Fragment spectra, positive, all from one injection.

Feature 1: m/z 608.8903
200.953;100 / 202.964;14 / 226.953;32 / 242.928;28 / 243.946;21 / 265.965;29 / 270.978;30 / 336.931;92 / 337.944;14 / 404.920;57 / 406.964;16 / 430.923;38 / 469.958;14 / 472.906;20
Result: Likely inorganic or metal-containing ion. A better scan would help confirm this. Retention time: 13.0 min.

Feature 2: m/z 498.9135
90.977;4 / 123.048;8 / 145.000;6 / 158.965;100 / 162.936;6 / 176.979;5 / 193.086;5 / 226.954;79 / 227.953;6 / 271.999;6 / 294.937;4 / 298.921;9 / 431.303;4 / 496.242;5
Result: Likely inorganic or metal-containing ion. Retention time: 11.6 min.

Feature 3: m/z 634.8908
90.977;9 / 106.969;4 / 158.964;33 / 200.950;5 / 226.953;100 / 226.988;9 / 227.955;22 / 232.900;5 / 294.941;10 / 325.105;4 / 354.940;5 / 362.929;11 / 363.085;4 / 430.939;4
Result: Likely inorganic or metal-containing ion. Retention time: 10.8 min.

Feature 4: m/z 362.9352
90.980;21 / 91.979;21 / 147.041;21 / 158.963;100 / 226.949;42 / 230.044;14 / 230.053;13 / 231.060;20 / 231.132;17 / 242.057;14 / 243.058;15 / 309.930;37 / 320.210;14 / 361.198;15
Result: Likely inorganic or metal-containing ion. A better scan would help confirm this. Retention time: 11.4 min.

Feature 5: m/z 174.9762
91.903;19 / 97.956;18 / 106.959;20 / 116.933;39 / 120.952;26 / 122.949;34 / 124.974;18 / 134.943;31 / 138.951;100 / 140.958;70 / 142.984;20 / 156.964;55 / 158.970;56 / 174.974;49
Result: Likely inorganic or metal-containing ion. Retention time: 1.3 min.

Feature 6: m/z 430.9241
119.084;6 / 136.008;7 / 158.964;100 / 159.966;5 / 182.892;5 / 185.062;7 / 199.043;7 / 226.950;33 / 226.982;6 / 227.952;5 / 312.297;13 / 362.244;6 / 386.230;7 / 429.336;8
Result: Likely inorganic or metal-containing ion. Retention time: 10.8 min.

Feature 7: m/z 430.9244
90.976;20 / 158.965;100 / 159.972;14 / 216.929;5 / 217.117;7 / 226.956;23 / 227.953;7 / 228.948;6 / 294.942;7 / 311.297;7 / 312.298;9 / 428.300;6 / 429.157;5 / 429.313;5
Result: Likely inorganic or metal-containing ion. Retention time: 11.9 min.

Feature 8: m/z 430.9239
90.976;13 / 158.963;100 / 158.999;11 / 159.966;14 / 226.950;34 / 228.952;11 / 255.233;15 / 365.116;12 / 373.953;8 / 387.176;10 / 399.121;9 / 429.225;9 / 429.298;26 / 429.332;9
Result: Likely inorganic or metal-containing ion. A better scan would help confirm this. Retention time: 10.3 min.

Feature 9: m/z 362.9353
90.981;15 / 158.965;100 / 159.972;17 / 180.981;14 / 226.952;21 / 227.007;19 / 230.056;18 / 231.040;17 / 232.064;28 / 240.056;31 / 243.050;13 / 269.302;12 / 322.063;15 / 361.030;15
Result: Likely inorganic or metal-containing ion. A better scan would help confirm this. Retention time: 12.6 min.

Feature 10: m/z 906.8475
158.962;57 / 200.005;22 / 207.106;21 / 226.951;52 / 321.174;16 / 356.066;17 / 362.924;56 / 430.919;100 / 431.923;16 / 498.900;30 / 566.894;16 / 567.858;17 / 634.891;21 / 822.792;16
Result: Ion formula probably C57H112NO6+. Much of the strong signal is not assigned to this ion. Retention time: 9.4 min.

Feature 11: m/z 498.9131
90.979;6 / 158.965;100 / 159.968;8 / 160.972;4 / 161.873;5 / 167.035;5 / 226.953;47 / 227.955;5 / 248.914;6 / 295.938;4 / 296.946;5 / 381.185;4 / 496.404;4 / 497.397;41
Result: Likely inorganic or metal-containing ion. Retention time: 9.9 min.

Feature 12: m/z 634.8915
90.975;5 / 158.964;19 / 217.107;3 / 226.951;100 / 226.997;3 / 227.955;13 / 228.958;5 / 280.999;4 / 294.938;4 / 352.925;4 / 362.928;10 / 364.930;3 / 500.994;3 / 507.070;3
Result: Likely inorganic or metal-containing ion. Retention time: 11.4 min.

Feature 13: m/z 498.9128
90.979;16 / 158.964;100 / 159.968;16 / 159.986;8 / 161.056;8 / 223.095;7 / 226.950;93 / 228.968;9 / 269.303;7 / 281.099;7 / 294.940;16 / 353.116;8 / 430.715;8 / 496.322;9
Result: Likely inorganic or metal-containing ion. Retention time: 10.5 min.

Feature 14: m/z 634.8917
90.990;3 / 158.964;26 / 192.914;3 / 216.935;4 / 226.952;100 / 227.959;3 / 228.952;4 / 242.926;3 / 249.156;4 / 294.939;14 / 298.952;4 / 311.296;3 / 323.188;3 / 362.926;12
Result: Likely inorganic or metal-containing ion. Retention time: 11.9 min.

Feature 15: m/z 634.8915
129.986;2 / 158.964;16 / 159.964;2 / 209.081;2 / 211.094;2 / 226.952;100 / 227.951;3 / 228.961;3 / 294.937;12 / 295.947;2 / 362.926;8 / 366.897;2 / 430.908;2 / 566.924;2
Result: Likely inorganic or metal-containing ion. Retention time: 12.5 min.

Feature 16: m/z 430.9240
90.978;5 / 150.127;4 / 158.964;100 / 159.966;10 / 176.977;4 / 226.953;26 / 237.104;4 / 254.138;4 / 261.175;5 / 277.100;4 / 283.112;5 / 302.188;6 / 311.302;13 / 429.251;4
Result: Likely inorganic or metal-containing ion. Retention time: 11.3 min.

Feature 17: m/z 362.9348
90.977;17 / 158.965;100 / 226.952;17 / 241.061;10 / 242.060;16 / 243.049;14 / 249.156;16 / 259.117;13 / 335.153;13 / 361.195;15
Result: Likely inorganic or metal-containing ion. A better scan would help confirm this. Retention time: 10.3 min.

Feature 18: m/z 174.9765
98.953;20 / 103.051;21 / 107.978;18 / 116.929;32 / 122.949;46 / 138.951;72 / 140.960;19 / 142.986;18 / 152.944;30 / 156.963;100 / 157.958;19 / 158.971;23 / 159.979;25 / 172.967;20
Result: Likely inorganic or metal-containing ion. A better scan would help confirm this. Retention time: 2.7 min.

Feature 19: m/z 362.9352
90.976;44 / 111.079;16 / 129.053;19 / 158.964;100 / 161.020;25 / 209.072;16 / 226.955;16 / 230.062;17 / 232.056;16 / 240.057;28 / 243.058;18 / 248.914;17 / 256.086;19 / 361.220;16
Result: Likely inorganic or metal-containing ion. A better scan would help confirm this. Retention time: 12.0 min.

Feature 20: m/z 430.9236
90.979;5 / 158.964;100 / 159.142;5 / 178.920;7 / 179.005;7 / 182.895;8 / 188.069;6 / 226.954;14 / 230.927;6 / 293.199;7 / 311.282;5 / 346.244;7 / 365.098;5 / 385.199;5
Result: Likely inorganic or metal-containing ion. Retention time: 9.7 min.

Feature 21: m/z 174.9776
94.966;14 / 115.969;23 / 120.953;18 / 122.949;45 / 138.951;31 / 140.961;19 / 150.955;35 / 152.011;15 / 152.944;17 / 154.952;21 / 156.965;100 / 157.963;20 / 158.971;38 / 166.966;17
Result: Likely inorganic or metal-containing ion. Retention time: 4.1 min.

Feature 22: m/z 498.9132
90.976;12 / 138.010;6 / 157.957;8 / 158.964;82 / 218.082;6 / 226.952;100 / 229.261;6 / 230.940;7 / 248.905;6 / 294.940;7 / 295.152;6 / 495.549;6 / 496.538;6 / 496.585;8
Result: Likely inorganic or metal-containing ion. Retention time: 11.0 min.

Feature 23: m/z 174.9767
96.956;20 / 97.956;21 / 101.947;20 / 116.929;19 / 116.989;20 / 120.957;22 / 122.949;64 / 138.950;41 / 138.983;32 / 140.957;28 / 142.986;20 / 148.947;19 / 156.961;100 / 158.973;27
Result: Likely inorganic or metal-containing ion. A better scan would help confirm this. Retention time: 3.4 min.

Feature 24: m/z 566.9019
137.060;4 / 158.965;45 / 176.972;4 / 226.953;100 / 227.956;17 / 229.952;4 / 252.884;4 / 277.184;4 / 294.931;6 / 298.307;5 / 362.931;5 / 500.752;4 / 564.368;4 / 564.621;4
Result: Likely inorganic or metal-containing ion. Retention time: 11.3 min.

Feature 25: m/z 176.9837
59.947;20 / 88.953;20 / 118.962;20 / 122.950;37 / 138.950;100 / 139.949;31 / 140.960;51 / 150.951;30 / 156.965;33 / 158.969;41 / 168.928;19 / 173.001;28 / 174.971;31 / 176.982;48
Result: Likely inorganic or metal-containing ion. A better scan would help confirm this. Retention time: 2.8 min.

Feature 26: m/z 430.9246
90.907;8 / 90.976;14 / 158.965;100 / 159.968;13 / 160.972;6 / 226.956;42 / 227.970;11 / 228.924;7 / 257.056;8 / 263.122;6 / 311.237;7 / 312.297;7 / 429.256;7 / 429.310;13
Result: Likely inorganic or metal-containing ion. Retention time: 12.5 min.

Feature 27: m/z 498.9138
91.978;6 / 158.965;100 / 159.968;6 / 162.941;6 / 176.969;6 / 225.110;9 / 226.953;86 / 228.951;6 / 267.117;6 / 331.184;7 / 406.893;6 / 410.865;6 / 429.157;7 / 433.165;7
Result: Likely inorganic or metal-containing ion. Retention time: 12.1 min.

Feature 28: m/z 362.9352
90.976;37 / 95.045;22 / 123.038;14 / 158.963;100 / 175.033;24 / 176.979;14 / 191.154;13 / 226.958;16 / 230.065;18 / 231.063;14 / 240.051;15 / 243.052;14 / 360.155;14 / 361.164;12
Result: Likely inorganic or metal-containing ion. A better scan would help confirm this. Retention time: 10.9 min.

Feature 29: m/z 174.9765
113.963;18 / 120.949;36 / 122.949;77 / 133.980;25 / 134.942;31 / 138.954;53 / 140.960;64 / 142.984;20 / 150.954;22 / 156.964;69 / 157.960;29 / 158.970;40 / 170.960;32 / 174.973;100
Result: Likely inorganic or metal-containing ion. A better scan would help confirm this. Retention time: 2.0 min.

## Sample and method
Organism: Acropora yongei
Acquired on: maXis
Study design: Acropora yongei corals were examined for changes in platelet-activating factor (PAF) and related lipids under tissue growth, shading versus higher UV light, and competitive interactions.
Sample metadata: extract: 70% methanol; material: coral tissue extract; method: C18 UPLC, positive ESI, maXis Q-TOF
Project: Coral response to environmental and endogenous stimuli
Tags: coral, bleaching, growth, ontogeny
